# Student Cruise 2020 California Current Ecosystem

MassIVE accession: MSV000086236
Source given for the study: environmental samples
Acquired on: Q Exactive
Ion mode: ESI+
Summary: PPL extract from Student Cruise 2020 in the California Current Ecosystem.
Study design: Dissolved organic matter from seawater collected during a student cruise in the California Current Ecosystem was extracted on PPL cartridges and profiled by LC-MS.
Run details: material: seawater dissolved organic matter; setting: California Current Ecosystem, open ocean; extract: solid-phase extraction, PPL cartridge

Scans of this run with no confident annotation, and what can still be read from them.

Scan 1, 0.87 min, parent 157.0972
S [over 50%]	157.0972 [precursor]
M [15 to 50%]	97.0765 [C5H9N2+]
W [up to 15%]	116.0709 [C5H10NO2+]	114.0554 [C5H8NO2+]	97.0289 [C5H5O2+]	111.0443 [C6H7O2+]	115.0587	83.0497 [C5H7O+]	133.0077	125.0233	112.0758 [C6H10NO+]	129.1024 [C6H13N2O+]	139.0388	75.0446	140.0705	81.0338	86.0605	101.0601
Result: Likely formula C7H12N2O2 ([M+H]+, ion C7H13N2O2+).

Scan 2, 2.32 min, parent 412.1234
S [over 50%]	127.0392 [C6H7O3+]
M [15 to 50%]	109.0289 [C6H5O2+]	187.0602 [C8H11O5+]
W [up to 15%]	99.0446 [C5H7O2+]	190.1077 [C8H16NO4+]	229.0700	377.1275	395.1471	169.0501 [C8H9O4+]	331.1190	145.0496 [C6H9O4+]	359.1167	81.0342 [C5H5O+]	395.1009	83.0499 [C5H7O+]	394.1171	377.0876 [C18H17O9+]	349.1330
Result: Likely formula C18H21NO10 ([M+H]+, ion C18H22NO10+).

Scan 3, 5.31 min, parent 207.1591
S [over 50%]	89.0603 [C4H9O2+]
W [up to 15%]	133.0861 [C6H13O3+]	147.0805	161.0962	119.0858 [C9H11+]	151.0966 [C6H15O4+]	101.0965 [C6H13O+]	133.1011	105.0703 [C8H9+]	147.0635	189.0894	83.0862 [C6H11+]	147.1167	147.0428	189.1275	107.0707	149.0963	133.0651
Result: [M+H]+ of C10H22O4; a weak lead is Triethylene glycol monobutyl ether, CCCCOCCOCCOCCO or something close to it. Likely class: Organooxygen compounds.

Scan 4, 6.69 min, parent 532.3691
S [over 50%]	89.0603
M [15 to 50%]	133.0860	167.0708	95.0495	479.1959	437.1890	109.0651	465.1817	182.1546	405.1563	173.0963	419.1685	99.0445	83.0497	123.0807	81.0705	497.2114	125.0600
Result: Low-mass fragments fit 173.0963 C12H13O+, 167.0708 C9H11O3+, 133.0860 C6H13O3+, 125.0600 C7H9O2+, 123.0807 C8H11O+, 109.0651 C7H9O+, 99.0445 C5H7O2+, 95.0495 C6H7O+, 89.0603 C4H9O2+, 83.0497 C5H7O+, 81.0705 C6H9+.

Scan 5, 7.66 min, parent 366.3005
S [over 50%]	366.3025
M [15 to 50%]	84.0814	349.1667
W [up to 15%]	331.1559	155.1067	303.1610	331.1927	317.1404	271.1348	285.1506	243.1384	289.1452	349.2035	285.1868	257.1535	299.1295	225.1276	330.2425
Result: Ion formula C22H40NO3+; adduct and structure open.

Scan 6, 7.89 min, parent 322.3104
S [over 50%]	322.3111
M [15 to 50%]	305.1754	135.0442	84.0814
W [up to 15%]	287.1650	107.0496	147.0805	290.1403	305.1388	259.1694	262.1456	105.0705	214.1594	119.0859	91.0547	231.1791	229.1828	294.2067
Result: Low-mass fragments fit 119.0859 C9H11+, 107.0496 C7H7O+, 105.0705 C8H9+, 91.0547 C7H7+, 84.0814 C5H10N+.

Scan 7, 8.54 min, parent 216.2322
S [over 50%]	198.2218 [C13H28N+]
W [up to 15%]	83.0861 [C6H11+]	97.1019 [C7H13+]	216.2321 [precursor]	111.1174	81.0705	157.1008	123.0805	122.1047	96.0894	124.0846	139.1112	140.1144	85.1019	142.9967	198.1842	121.1019
Result: Tentatively the lipid SPB 13:0;O (C13H29NO, [M+H]+).

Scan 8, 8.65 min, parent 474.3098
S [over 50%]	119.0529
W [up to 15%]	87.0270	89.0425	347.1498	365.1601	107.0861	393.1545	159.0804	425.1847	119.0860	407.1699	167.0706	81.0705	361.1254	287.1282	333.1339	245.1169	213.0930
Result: Low-mass fragments fit 119.0860 C9H11+, 107.0861 C8H11+, 81.0705 C6H9+.

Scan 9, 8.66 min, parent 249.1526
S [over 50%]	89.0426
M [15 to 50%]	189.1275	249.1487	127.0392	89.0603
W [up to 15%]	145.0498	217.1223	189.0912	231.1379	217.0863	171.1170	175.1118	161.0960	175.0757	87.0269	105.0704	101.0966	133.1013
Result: Low-mass fragments fit 101.0966 C6H13O+, 89.0603 C4H9O2+. Candidate ion formulas, none certain: C12H25O3S+ (42% of fragment height).

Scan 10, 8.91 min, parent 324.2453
S [over 50%]	288.2686 [C20H34N+]
M [15 to 50%]	324.2461 [precursor]
W [up to 15%]	306.2096	124.0048	138.1279 [C9H16N+]	95.0844	215.1067	307.1904	289.1795	109.0999	81.0690	247.1332	98.0954	224.2376	275.1276	233.1534	307.1540	105.9945
Result: Ion formula probably C20H35ClN+.
Chance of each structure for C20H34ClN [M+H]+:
ClC1CCCC(CN2CCCC3C4CCCCC4CCC32)C1: 13%
ClC1CCC(CN2CCCC3C4CCCCC4CCC32)CC1: 5%
not listed: 82%

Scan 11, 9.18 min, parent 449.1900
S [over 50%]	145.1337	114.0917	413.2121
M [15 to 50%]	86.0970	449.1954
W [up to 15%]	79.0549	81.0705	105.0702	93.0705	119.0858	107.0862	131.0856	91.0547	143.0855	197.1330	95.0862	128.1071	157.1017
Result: Low-mass fragments fit 157.1017 C12H13+, 145.1337 C7H17N2O+, 131.0856 C10H11+, 128.1071 C7H14NO+, 119.0858 C9H11+, 114.0917 C6H12NO+, 107.0862 C8H11+, 105.0702 C8H9+, 95.0862 C7H11+, 93.0705 C7H9+, 91.0547 C7H7+, 86.0970 C5H12N+, 81.0705 C6H9+, 79.0549 C6H7+.

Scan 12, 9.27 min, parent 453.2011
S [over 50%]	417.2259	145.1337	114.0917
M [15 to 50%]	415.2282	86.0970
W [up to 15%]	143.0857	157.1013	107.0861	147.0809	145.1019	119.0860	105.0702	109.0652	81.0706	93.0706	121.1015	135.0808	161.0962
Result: Losses from the precursor: HCl to 417.2259. Low-mass fragments fit 161.0962 C11H13O+, 157.1013 C12H13+, 145.1337 C7H17N2O+, 145.1019 C11H13+, 143.0857 C11H11+, 135.0808 C9H11O+, 121.1015 C9H13+, 119.0860 C9H11+, 114.0917 C6H12NO+, 109.0652 C7H9O+, 107.0861 C8H11+, 105.0702 C8H9+, 93.0706 C7H9+, 86.0970 C5H12N+, 81.0706 C6H9+.

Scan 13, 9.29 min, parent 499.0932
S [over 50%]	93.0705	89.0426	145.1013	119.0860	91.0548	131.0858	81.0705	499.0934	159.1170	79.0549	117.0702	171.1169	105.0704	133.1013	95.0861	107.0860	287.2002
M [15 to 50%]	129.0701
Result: Low-mass fragments fit 171.1169 C13H15+, 159.1170 C12H15+, 145.1013 C11H13+, 133.1013 C10H13+, 131.0858 C10H11+, 129.0701 C10H9+, 119.0860 C9H11+, 117.0702 C9H9+, 107.0860 C8H11+, 105.0704 C8H9+, 95.0861 C7H11+, 93.0705 C7H9+, 91.0548 C7H7+, 81.0705 C6H9+, 79.0549 C6H7+.

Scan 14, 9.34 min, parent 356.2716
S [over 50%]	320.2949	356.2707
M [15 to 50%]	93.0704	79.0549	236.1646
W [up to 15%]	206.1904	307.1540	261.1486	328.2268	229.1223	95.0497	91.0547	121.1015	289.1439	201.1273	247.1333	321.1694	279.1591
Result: Losses from the precursor: HCl to 320.2949. Low-mass fragments fit 93.0704 C7H9+, 79.0549 C6H7+.

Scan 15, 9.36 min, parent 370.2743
S [over 50%]	370.2747 [precursor]
W [up to 15%]	321.1701	275.1648	303.1593	243.1386 [C16H19O2+]	335.1859	353.1963	158.1179 [C8H16NO2+]	321.1328	133.1015 [C10H13+]	84.0815 [C5H10N+]	257.1541 [C17H21O2+]	293.1383	119.0860 [C9H11+]	93.0704 [C7H9+]	159.1169 [C12H15+]	173.0965 [C12H13O+]	261.1129
Result: Ion formula probably C24H36NO2+. This scan alone may not settle the call.

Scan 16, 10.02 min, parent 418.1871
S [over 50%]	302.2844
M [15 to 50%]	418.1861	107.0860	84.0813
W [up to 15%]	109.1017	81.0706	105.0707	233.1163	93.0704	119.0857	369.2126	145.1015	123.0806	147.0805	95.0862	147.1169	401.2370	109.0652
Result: Low-mass fragments fit 147.1169 C11H15+, 147.0805 C10H11O+, 145.1015 C11H13+, 123.0806 C8H11O+, 119.0857 C9H11+, 109.1017 C8H13+, 109.0652 C7H9O+, 107.0860 C8H11+, 105.0707 C8H9+, 95.0862 C7H11+, 93.0704 C7H9+, 84.0813 C5H10N+, 81.0706 C6H9+.

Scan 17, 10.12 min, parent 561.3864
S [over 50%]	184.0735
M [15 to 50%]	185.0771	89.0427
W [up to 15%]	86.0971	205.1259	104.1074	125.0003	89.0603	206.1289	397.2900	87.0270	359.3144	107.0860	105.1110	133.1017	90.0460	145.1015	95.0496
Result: Low-mass fragments fit 104.1074 C5H14NO+, 89.0603 C4H9O2+, 86.0971 C5H12N+.

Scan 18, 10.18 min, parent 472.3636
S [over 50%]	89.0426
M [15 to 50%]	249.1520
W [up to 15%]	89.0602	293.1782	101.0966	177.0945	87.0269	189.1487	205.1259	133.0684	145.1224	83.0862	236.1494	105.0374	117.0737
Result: Ion formula C26H50NO6+; adduct and structure open. This scan alone may not settle the call. Much of the strong signal is not assigned to this ion.

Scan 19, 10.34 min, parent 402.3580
S [over 50%]	283.2633 [C18H35O2+]
M [15 to 50%]	402.3584 [precursor]
W [up to 15%]	95.0861	81.0706	119.0858	109.1015	93.0705	91.0549	145.1017	107.0859	133.1013	367.2281	123.1173	121.1013	105.0701	224.2008	157.1009	303.2334
Result: [M]+ of C23H48NO4; a weak lead is 2-hexadecanoyloxyethyl-bis(2-hydroxyethyl)-methylazanium, CCCCCCCCCCCCCCCC(=O)OCC[N+](C)(CCO)CCO or something close to it.
Chance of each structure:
2-hexadecanoyloxyethyl-bis(2-hydroxyethyl)-methylazanium, CCCCCCCCCCCCCCCC(=O)OCC[N+](C)(CCO)CCO as [M]+: 66%
2-[2-[2-(methylamino)ethoxy]ethoxy]ethyl hexadecanoate, CCCCCCCCCCCCCCCC(=O)OCCOCCOCCNC as [M+H]+: 5%
not listed: 29%
